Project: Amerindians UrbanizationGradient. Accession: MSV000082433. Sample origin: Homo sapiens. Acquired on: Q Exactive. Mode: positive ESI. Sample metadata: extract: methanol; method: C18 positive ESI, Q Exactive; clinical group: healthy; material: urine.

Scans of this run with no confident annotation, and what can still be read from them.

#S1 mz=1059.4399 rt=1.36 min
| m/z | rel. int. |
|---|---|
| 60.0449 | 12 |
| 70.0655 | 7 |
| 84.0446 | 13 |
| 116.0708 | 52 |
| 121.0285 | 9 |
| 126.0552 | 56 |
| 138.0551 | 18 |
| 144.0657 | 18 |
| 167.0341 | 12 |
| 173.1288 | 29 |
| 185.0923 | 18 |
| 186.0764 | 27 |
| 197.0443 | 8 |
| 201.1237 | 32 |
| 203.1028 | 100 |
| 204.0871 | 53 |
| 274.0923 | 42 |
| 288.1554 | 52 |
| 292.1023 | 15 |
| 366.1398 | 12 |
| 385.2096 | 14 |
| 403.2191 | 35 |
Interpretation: Fragments with one fitting formula: 144.0657 C6H10NO3+, 116.0708 C5H10NO2+, 84.0446 C4H6NO+, 70.0655 C4H8N+, 60.0449 C2H6NO+. Formula: undetermined. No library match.

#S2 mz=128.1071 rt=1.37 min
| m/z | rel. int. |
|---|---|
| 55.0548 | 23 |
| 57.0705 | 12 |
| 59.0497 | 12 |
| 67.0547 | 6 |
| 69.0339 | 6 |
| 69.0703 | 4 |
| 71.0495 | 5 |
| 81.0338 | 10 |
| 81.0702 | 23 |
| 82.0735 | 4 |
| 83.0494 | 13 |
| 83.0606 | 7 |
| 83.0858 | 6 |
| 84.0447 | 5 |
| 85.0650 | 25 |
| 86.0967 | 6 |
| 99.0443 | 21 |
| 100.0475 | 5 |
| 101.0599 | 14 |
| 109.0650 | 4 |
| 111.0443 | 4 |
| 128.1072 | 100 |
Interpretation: C7H14NO+; most likely C7H13NO as [M+H]+. No structure assigned. Confidence 0.73.
Peak assignments: 55.0548 C4H7+ (C3H7NO lost); 57.0705 C4H9+ (C3H5NO lost); 59.0497 C3H7O+ (C4H7N lost); 67.0547 C5H7+ (C2H7NO lost); 69.0339 C4H5O+ (C3H9N lost); 69.0703 C5H9+ (C2H5NO lost); 71.0495 C4H7O+ (C3H7N lost); 81.0702 C6H9+ (CH5NO lost); 83.0494 C5H7O+ (C2H7N lost); 83.0858 C6H11+ (CH3NO lost); 84.0447 C4H6NO+ (C3H8 lost); 85.0650 C5H9O+ (C2H5N lost); 86.0967 C5H12N+ (C2H2O lost); 128.1072 C7H14NO+ precursor
Structure candidates for C7H13NO [M+H]+, most likely first: 3-quinuclidinol, OC1CN2CCC1CC2 0.11; 1-amino-5-methylhex-4-en-3-one, CC(C)=CC(=O)CCN 0.03; other 0.86

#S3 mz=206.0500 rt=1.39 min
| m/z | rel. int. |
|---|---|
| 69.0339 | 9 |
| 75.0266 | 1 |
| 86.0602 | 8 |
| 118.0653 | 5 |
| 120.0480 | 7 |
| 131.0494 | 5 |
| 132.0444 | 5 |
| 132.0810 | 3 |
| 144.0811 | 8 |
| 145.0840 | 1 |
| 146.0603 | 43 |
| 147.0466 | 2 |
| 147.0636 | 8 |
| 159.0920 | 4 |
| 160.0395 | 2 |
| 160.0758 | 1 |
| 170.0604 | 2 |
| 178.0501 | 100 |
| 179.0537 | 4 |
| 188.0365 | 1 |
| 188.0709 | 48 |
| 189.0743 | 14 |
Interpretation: Reads as calcium adduct ion (CaC6H15N2OCl+). Confidence 0.60.

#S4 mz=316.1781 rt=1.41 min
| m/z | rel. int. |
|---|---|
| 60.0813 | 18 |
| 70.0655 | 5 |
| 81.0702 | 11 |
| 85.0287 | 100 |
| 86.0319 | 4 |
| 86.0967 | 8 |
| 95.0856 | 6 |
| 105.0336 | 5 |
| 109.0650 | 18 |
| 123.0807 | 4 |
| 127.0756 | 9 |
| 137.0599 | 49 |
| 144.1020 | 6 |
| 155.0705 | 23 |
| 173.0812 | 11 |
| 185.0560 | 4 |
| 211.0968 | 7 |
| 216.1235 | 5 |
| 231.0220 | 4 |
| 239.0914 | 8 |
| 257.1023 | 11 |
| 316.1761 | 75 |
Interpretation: A weak lead: CAR 8:2;O2, C15H25NO6, [M+H]+. Confidence 0.83.
Peak assignments: 60.0813 C3H10N+; 70.0655 C4H8N+; 81.0702 C6H9+; 85.0287 C4H5O2+; 86.0967 C5H12N+; 95.0856 C7H11+; 105.0336 C7H5O+; 109.0650 C7H9O+; 123.0807 C8H11O+; 127.0756 C7H11O2+; 137.0599 C8H9O2+; 144.1020 C7H14NO2+; 155.0705 C8H11O3+; 173.0812 C8H13O4+; 211.0968 C11H15O4+; 216.1235 C10H18NO4+; 239.0914 C12H15O5+ (C3H11NO lost); 257.1023 C12H17O6+ (C3H9N lost); 316.1761 C15H26NO6+ precursor

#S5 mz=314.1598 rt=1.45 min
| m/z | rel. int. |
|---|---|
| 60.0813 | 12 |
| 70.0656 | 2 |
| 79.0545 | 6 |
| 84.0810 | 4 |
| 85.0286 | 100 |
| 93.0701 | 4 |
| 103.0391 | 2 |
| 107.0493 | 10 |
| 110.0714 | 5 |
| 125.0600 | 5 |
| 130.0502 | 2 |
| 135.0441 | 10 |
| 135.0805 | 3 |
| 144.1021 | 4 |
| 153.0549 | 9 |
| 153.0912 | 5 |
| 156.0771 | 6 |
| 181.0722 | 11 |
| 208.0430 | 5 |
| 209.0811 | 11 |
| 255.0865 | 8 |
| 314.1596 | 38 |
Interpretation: C15H24NO6+; most likely C15H23NO6 as [M+H]+. No structure assigned. Likely class: Fatty Acyls. Confidence 0.91.
Peak assignments: 60.0813 C3H10N+; 79.0545 C6H7+; 85.0286 C4H5O2+; 107.0493 C7H7O+; 125.0600 C7H9O2+; 135.0441 C8H7O2+; 144.1021 C7H14NO2+; 153.0549 C8H9O3+; 153.0912 C9H13O2+; 209.0811 C11H13O4+; 255.0865 C12H15O6+ (C3H9N lost); 314.1596 C15H24NO6+ precursor

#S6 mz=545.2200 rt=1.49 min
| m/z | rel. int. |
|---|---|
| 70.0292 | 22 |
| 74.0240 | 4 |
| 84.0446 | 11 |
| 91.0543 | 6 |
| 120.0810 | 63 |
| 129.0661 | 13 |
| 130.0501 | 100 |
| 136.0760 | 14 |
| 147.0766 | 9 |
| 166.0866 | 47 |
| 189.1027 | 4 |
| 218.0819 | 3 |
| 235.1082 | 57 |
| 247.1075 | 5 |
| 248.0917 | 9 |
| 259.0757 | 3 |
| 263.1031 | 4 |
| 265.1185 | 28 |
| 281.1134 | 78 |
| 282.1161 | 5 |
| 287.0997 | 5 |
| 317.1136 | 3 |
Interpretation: Fragments with one fitting formula: 147.0766 C5H11N2O3+, 136.0760 C8H10NO+, 130.0501 C5H8NO3+, 129.0661 C5H9N2O2+, 120.0810 C8H10N+, 91.0543 C7H7+, 84.0446 C4H6NO+, 70.0292 C3H4NO+. Often a marker: 120.0810 (phenylalanine immonium); isomers are possible. Formula: undetermined. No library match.

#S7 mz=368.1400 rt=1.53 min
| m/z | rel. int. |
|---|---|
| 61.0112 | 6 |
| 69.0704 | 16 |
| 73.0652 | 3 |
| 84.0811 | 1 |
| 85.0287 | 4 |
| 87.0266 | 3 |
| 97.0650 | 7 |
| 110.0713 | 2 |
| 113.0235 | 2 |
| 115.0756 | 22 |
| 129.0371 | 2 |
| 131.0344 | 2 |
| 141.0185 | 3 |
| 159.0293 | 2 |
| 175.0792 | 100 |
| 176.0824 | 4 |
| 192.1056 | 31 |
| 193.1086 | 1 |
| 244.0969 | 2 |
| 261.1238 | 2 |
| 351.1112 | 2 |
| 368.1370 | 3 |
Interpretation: Fragments with one fitting formula: 115.0756 C6H11O2+, 69.0704 C5H9+. Formula: undetermined. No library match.

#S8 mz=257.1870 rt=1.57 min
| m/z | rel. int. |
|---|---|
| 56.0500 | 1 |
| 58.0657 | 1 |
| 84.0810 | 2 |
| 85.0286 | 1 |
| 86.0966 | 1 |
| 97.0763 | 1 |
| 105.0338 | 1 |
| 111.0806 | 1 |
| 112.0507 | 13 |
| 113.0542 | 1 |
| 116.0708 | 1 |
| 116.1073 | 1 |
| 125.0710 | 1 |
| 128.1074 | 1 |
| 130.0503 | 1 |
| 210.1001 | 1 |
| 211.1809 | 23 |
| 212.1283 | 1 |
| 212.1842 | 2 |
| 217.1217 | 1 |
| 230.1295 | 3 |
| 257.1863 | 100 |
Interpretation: C13H25N2O3+; most likely C13H24N2O3 as [M+H]+. No structure assigned. This scan alone may not settle the call. Confidence 0.77.
Peak assignments: 58.0657 C3H8N+; 84.0810 C5H10N+; 85.0286 C4H5O2+; 128.1074 C7H14NO+; 211.1809 C12H23N2O+ (CH2O2 lost); 257.1863 C13H25N2O3+ precursor

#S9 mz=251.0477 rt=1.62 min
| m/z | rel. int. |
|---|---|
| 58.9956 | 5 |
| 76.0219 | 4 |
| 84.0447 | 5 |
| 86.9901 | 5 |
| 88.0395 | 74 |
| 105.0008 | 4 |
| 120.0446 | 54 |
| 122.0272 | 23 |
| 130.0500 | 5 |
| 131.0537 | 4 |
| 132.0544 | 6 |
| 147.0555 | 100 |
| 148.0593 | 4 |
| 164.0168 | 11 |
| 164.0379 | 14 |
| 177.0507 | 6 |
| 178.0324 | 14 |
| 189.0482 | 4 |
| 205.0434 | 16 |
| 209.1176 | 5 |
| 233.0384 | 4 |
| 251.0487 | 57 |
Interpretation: C11H11N2O3S+; most likely C11H10N2O3S as [M+H]+. No structure assigned. Confidence 0.73.
Peak assignments: 58.9956 C2H3S+; 76.0219 C2H6NS+; 84.0447 C4H6NO+; 86.9901 C3H3OS+; 88.0395 C3H6NO2+; 105.0008 C3H5O2S+; 120.0446 C7H6NO+; 130.0500 C5H8NO3+; 147.0555 C8H7N2O+; 164.0168 C8H6NOS+ (C3H5NO2 lost); 178.0324 C9H8NOS+ (C2H3NO2 lost); 189.0482 C10H9N2S+ (CH2O3 lost); 205.0434 C10H9N2OS+ (CH2O2 lost); 251.0487 C11H11N2O3S+ precursor

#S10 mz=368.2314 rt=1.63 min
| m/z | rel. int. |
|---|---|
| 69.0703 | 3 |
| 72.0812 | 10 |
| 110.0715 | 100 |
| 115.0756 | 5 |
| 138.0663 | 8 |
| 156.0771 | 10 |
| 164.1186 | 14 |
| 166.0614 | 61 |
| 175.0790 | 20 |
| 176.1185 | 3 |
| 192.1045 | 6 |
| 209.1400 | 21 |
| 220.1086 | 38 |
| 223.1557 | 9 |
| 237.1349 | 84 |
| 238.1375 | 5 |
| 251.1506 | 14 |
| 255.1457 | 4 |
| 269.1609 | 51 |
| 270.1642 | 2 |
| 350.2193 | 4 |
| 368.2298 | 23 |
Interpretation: [M+H]+ of C17H29N5O4; a weak lead is CC(C)CC(NC(=O)C(Cc1cnc[nH]1)NC(=O)C(N)C(C)C)C(=O)O or something close to it. Likely class: Polypeptides. Confidence 0.52.
Peak assignments: 72.0812 C4H10N+; 110.0715 C5H8N3+; 115.0756 C6H11O2+; 138.0663 C6H8N3O+; 156.0771 C6H10N3O2+; 164.1186 C9H14N3+; 166.0614 C7H8N3O2+; 209.1400 C10H17N4O+; 220.1086 C11H14N3O2+; 223.1557 C11H19N4O+; 237.1349 C11H17N4O2+; 251.1506 C12H19N4O2+; 255.1457 C11H19N4O3+; 269.1609 C12H21N4O3+ (C5H9NO lost); 368.2298 C17H30N5O4+ precursor
Structure candidates for C17H29N5O4 [M+H]+, most likely first: CCC(C)C(NC(=O)C(Cc1cnc[nH]1)NC(=O)C(N)C(C)C)C(=O)O 0.12; CC(C)CC(NC(=O)C(Cc1cnc[nH]1)NC(=O)C(N)C(C)C)C(=O)O 0.12; other 0.76

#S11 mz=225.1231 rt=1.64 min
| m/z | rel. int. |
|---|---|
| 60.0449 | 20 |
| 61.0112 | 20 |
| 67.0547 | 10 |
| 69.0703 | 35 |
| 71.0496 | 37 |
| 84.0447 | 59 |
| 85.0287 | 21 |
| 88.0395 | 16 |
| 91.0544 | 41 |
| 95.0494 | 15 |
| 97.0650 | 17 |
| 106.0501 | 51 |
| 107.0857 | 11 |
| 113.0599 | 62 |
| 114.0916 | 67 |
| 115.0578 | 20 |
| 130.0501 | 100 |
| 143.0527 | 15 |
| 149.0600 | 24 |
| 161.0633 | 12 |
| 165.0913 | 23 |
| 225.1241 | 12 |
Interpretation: Ion formula probably C11H17N2O3+. Likely class: Carboxylic acids and derivatives. This scan alone may not settle the call. Confidence 0.90.
Peak assignments: 60.0449 C2H6NO+; 67.0547 C5H7+; 69.0703 C5H9+; 71.0496 C4H7O+; 84.0447 C4H6NO+; 85.0287 C4H5O2+; 88.0395 C3H6NO2+; 91.0544 C7H7+; 95.0494 C6H7O+; 97.0650 C6H9O+; 106.0501 C3H8NO3+; 107.0857 C8H11+; 113.0599 C6H9O2+; 114.0916 C6H12NO+; 130.0501 C5H8NO3+ (C6H9N lost); 149.0600 C9H9O2+ (C2H8N2O lost); 165.0913 C10H13O2+ (CH4N2O lost); 225.1241 C11H17N2O3+ precursor
Structure candidates for C11H18N2O4 [M+H-H2O]+, most likely first: 5-amino-2-(hex-2-enoylamino)-5-oxopentanoic acid, CCCC=CC(=O)NC(CCC(N)=O)C(=O)O (in silico) 0.11; other 0.89

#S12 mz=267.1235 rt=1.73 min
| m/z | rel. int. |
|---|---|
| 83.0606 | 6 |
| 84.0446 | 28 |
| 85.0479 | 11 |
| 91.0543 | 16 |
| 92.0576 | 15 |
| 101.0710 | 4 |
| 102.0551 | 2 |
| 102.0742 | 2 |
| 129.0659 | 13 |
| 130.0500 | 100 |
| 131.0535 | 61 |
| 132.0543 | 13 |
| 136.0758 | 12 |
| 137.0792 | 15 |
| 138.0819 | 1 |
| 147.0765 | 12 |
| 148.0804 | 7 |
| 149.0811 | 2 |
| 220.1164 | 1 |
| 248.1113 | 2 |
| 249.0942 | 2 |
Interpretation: Fragments with one fitting formula: 147.0765 C5H11N2O3+, 130.0500 C5H8NO3+, 129.0659 C5H9N2O2+, 91.0543 C7H7+, 84.0446 C4H6NO+, 83.0606 C4H7N2+. Often a marker: 91.0543 (benzyl or tropylium), 84.0446 (glutamate or glutamine fragment); isomers are possible. Formula: undetermined. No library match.

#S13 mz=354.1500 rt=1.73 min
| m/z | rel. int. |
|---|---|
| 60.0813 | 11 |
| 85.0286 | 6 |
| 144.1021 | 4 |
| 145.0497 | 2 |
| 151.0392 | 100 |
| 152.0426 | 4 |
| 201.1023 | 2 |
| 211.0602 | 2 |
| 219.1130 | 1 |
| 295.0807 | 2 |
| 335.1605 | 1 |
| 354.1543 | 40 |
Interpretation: Fragments with one fitting formula: 85.0286 C4H5O2+, 60.0813 C3H10N+. Formula: undetermined. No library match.

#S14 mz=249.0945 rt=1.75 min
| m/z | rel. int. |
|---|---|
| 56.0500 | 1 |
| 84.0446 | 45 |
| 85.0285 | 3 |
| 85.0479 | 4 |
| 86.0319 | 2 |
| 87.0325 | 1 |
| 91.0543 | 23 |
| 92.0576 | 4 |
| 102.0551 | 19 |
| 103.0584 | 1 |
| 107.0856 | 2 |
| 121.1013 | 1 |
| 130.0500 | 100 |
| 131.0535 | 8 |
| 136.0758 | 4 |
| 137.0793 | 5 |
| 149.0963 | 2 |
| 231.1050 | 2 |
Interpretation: Fragments with one fitting formula: 130.0500 C5H8NO3+, 102.0551 C4H8NO2+, 91.0543 C7H7+, 84.0446 C4H6NO+. Often a marker: 91.0543 (benzyl or tropylium), 84.0446 (glutamate or glutamine fragment); isomers are possible. Formula: undetermined. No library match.

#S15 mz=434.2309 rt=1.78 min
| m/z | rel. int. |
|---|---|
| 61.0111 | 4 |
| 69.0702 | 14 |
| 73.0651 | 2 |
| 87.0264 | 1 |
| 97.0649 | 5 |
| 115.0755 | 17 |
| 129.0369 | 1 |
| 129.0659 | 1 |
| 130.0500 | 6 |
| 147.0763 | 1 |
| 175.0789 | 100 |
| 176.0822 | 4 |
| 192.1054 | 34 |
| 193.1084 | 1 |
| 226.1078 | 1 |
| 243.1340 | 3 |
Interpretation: Fragments with one fitting formula: 130.0500 C5H8NO3+, 69.0702 C5H9+. Candidate ion formulas, none certain: C19H36N3O6S+ 0.12. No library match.

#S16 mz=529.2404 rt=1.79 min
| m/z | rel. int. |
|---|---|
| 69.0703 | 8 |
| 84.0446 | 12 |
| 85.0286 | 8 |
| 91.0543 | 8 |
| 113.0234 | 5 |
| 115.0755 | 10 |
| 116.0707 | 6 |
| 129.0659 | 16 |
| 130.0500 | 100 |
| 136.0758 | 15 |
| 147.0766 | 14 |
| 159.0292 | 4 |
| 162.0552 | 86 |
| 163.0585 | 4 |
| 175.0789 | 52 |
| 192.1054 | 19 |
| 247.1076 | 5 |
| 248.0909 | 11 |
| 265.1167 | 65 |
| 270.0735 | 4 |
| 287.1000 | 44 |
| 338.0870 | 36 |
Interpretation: Fragments with one fitting formula: 147.0766 C5H11N2O3+, 130.0500 C5H8NO3+, 129.0659 C5H9N2O2+, 116.0707 C5H10NO2+, 113.0234 C5H5O3+, 91.0543 C7H7+, 85.0286 C4H5O2+, 84.0446 C4H6NO+, 69.0703 C5H9+. Formula: undetermined. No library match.

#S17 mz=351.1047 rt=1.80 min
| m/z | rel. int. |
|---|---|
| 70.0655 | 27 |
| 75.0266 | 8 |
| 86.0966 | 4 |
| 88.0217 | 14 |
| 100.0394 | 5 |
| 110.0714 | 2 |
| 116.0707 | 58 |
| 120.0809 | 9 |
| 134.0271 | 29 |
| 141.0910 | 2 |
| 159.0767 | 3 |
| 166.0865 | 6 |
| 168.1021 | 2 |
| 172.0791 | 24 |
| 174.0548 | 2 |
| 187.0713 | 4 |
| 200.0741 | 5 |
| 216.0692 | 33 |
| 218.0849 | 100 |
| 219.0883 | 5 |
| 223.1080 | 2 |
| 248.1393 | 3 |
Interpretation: C13H23N2O5S2+; most likely C13H22N2O5S2 as [M+H]+. No structure assigned. Likely class: Carboxylic acids and derivatives. Confidence 0.72.
Peak assignments: 70.0655 C4H8N+; 75.0266 C3H7S+; 86.0966 C5H12N+; 88.0217 C3H6NS+; 100.0394 C4H6NO2+; 116.0707 C5H10NO2+; 120.0809 C8H10N+; 134.0271 C4H8NO2S+; 166.0865 C9H12NO2+; 172.0791 C8H14NOS+; 200.0741 C9H14NO2S+; 216.0692 C9H14NO3S+; 218.0849 C9H16NO3S+
Structure candidates for C13H22N2O5S2 [M+H]+, most likely first: CNC(CSSCC(C)C(=O)N1CCCC1C(=O)O)C(=O)O (in silico) 0.11; COC(=O)C(N)CSSCC(C)C(=O)N1CCCC1C(=O)O (in silico) 0.07; other 0.82

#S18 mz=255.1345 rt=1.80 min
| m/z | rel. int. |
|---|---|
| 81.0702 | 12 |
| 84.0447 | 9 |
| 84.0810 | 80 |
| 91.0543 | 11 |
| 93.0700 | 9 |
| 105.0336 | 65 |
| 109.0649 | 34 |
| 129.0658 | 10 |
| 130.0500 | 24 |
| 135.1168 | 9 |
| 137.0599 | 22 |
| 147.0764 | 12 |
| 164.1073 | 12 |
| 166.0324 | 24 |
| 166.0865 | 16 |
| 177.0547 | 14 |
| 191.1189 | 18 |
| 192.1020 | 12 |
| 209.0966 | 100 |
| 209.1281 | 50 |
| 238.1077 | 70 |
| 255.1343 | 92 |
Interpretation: The ion is C12H19N2O4+. Likely class: Carboxylic acids and derivatives. Confidence 0.93.
Peak assignments: 81.0702 C6H9+; 84.0447 C4H6NO+; 84.0810 C5H10N+; 91.0543 C7H7+; 93.0700 C7H9+; 105.0336 C7H5O+; 109.0649 C7H9O+; 129.0658 C5H9N2O2+; 130.0500 C5H8NO3+; 135.1168 C10H15+; 137.0599 C8H9O2+; 147.0764 C5H11N2O3+; 164.1073 C10H14NO+ (C2H5NO3 lost); 166.0865 C9H12NO2+ (C3H7NO2 lost); 177.0547 C10H9O3+ (C2H10N2O lost); 191.1189 C11H15N2O+ (CH2O2 + H2O lost); 192.1020 C11H14NO2+ (CH5NO2 lost); 209.1281 C11H17N2O2+ (CH2O2 lost); 238.1077 C12H16NO4+ (NH3 lost); 255.1343 C12H19N2O4+ precursor

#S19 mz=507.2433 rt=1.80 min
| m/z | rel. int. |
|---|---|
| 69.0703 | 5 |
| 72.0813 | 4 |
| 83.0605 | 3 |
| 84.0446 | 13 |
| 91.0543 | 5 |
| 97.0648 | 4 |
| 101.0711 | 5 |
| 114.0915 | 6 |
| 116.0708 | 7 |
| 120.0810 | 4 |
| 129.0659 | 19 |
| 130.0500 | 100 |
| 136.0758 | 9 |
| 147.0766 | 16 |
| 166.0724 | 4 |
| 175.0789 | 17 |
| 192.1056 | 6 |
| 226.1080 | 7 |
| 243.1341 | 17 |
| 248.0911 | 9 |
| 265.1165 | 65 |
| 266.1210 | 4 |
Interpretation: Ion formula probably C22H36N4NaO8+. Another ion of the same compound would help confirm this. Confidence 0.64.
Peak assignments: 69.0703 C5H9+; 84.0446 C4H6NO+; 91.0543 C7H7+; 101.0711 C4H9N2O+; 114.0915 C6H12NO+; 116.0708 C5H10NO2+; 129.0659 C5H9N2O2+; 130.0500 C5H8NO3+; 136.0758 C8H10NO+; 147.0766 C5H11N2O3+; 226.1080 C11H16NO4+; 243.1341 C11H19N2O4+; 265.1165 C11H18N2NaO4+

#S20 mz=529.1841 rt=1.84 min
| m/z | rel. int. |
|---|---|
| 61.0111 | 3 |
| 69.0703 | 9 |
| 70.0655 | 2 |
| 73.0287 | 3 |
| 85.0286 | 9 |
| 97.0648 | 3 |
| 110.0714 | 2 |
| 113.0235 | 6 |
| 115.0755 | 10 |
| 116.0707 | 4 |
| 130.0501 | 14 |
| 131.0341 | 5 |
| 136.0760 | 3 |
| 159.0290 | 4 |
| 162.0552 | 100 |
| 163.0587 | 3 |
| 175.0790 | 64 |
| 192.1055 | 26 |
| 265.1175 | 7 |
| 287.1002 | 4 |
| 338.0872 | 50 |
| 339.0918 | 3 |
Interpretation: Fragments with one fitting formula: 130.0501 C5H8NO3+, 113.0235 C5H5O3+, 85.0286 C4H5O2+, 69.0703 C5H9+. Candidate ion formulas, none certain: C23H33N2O10S+ 0.10. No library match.

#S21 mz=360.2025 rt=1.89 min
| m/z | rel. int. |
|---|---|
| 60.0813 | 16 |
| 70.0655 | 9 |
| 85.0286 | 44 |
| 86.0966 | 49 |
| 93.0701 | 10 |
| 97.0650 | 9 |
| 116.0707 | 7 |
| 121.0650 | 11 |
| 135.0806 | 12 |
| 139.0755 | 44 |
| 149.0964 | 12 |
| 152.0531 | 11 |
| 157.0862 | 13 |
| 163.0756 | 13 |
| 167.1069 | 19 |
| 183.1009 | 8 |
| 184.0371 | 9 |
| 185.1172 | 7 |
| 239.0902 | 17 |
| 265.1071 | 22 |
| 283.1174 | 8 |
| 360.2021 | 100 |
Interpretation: C17H30NO7+; most likely C17H29NO7 as [M+H]+. No structure assigned. Likely class: Fatty Acyls. Confidence 0.90.
Peak assignments: 60.0813 C3H10N+; 70.0655 C4H8N+; 85.0286 C4H5O2+; 86.0966 C5H12N+; 93.0701 C7H9+; 97.0650 C6H9O+; 116.0707 C5H10NO2+; 121.0650 C8H9O+; 135.0806 C9H11O+; 139.0755 C8H11O2+; 149.0964 C10H13O+; 157.0862 C8H13O3+; 163.0756 C10H11O2+; 167.1069 C10H15O2+; 183.1009 C10H15O3+; 184.0371 C8H8O5+•; 185.1172 C10H17O3+; 265.1071 C14H17O5+ (C3H13NO2 lost); 283.1174 C14H19O6+ (C3H11NO lost); 360.2021 C17H30NO7+ precursor

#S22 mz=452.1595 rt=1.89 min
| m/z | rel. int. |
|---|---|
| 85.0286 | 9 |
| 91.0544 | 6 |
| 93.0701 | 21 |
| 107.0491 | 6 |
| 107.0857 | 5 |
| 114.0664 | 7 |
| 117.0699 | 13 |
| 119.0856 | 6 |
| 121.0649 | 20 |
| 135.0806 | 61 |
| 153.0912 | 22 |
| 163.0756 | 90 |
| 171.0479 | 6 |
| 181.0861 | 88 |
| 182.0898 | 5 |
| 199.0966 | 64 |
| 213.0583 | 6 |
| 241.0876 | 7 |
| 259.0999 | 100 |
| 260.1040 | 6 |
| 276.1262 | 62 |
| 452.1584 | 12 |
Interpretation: Ion formula probably C18H30NO10S+. Confidence 0.63.
Peak assignments: 85.0286 C4H5O2+; 91.0544 C7H7+; 93.0701 C7H9+; 107.0491 C7H7O+; 107.0857 C8H11+; 117.0699 C9H9+; 119.0856 C9H11+; 121.0649 C8H9O+; 135.0806 C9H11O+; 153.0912 C9H13O2+; 163.0756 C10H11O2+; 171.0479 C8H11O2S+; 181.0861 C10H13O3+; 199.0966 C10H15O4+; 213.0583 C10H13O3S+; 241.0876 C15H13O3+; 259.0999 C12H19O4S+; 276.1262 C12H22NO4S+; 452.1584 C18H30NO10S+ precursor
